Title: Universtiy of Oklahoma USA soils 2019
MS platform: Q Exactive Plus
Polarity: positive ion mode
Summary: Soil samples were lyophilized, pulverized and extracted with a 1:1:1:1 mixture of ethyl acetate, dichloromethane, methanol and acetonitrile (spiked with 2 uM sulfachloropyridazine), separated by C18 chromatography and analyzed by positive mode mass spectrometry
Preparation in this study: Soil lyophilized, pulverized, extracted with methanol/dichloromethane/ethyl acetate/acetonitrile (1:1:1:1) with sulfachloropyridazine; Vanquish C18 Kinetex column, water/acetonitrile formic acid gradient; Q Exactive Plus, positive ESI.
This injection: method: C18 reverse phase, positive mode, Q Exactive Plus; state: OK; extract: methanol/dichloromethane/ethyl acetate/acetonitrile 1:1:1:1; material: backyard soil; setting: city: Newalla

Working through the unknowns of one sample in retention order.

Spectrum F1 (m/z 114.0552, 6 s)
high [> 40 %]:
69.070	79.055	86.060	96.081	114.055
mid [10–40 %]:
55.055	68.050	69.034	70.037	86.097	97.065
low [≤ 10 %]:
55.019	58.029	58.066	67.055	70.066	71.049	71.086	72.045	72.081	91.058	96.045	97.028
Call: Ion C5H8NO2+, likely [M+H]+ of C5H7NO2; structure open.

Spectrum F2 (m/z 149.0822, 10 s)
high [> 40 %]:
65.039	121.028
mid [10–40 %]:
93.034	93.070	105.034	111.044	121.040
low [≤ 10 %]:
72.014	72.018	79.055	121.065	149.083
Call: Ion formula C7H9N4+; adduct and structure open. This scan alone may not settle the call.

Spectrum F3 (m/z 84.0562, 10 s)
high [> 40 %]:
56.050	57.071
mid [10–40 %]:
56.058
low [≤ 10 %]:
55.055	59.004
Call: By mass alone: 56.050 C3H6N+, 55.055 C4H7+. Formula: undetermined. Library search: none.

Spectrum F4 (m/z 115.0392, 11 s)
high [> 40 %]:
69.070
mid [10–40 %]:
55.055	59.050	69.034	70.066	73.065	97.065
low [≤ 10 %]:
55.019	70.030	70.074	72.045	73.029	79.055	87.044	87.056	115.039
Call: Precursor loses CH2O2 to 69.034. By mass alone: 69.034 C4H5O+, 59.050 C3H7O+, 55.055 C4H7+, 55.019 C3H3O+. Formula: undetermined. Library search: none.

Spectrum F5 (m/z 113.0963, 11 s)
high [> 40 %]:
69.034 [C4H5O+ (C3H8 lost)]
mid [10–40 %]:
67.055 [C5H7+ (C2H6O lost)]	70.029	71.050 [C4H7O+ (C3H6 lost)]	95.050	95.086 [C7H11+ (H2O lost)]	96.008
low [≤ 10 %]:
57.034 [C3H5O+ (C4H8 lost)]	65.039	68.050	85.065	113.096 [C7H13O+ precursor]
Call: Ion C7H13O+, likely [M+H]+ of C7H12O; structure open. Estimated probability 0.84.
Candidates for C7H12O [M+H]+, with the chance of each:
- 4-Heptenal, CCC=CCCC=O, p=0.26
- 2-methylcyclohexanone, CC1CCCCC1=O, p=0.07
- 1-Hepten-3-one, C=CC(=O)CCCC, p=0.05
- 1,6-Heptadien-4-ol, C=CCC(O)CC=C, p=0.03
- something else, p=0.59

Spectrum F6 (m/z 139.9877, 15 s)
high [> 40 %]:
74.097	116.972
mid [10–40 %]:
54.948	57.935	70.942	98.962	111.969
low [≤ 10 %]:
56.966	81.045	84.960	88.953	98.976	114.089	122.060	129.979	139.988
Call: Reads as inorganic or metal-containing ion. Estimated probability 0.80.

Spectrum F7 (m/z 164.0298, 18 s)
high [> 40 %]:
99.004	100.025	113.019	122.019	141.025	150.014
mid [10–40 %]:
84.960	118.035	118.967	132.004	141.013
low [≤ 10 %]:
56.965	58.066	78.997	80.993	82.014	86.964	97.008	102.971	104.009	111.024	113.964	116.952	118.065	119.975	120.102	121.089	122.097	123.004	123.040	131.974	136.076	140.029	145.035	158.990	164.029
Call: Likely magnesium adduct ion: MgC5H9O3Na+. Estimated probability 0.61.

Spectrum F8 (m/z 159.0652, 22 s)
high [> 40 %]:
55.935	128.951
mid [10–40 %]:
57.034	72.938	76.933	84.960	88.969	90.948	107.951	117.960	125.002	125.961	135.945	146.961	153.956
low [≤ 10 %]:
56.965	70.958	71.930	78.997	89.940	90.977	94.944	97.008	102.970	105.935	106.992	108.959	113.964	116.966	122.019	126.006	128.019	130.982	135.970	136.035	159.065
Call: Tentative composition C7H11O4+. This scan alone may not settle the call. Much of the strong signal is not assigned to this ion.

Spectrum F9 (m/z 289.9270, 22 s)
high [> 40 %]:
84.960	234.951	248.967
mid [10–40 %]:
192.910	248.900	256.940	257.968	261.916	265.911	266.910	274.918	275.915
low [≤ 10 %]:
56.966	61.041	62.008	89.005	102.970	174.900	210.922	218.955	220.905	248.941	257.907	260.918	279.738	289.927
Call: Reads as inorganic or metal-containing ion. Estimated probability 0.80.

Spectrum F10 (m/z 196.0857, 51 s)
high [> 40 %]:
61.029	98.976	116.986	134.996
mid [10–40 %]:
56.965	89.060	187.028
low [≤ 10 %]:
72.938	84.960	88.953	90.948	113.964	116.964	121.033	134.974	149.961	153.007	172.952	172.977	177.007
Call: Likely calcium adduct ion: CaC5H18NO4+. Estimated probability 0.63.

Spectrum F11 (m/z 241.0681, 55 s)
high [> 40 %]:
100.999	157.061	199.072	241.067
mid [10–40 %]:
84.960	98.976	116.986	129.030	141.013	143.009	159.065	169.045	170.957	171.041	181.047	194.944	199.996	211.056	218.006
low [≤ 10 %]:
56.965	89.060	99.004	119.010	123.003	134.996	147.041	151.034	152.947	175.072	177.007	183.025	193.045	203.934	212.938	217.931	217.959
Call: Ion formula C9H14NaO6+; adduct and structure open.

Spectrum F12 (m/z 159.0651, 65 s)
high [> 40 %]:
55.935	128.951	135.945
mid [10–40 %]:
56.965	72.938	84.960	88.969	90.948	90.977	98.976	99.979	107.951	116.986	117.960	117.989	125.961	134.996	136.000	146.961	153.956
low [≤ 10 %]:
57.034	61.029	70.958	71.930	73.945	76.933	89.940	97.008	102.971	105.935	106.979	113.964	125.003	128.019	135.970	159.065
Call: Tentative composition C7H11O4+. This spectrum alone may not be enough to confirm it. Much of the strong signal is not assigned to this ion.

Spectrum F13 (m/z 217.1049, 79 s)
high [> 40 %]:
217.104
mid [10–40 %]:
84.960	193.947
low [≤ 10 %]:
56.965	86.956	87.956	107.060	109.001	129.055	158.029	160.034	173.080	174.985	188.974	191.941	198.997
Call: Reads as inorganic or metal-containing ion. Estimated probability 0.80.

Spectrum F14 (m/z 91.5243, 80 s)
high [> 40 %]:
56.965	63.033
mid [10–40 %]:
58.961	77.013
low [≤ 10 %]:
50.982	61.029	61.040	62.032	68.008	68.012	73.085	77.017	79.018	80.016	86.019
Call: Formula: undetermined. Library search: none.

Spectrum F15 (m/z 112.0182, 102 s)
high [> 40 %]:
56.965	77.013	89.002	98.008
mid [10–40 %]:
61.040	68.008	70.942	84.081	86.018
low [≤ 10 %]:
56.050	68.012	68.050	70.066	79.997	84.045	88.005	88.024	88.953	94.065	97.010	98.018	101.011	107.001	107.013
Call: Formula: undetermined. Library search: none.
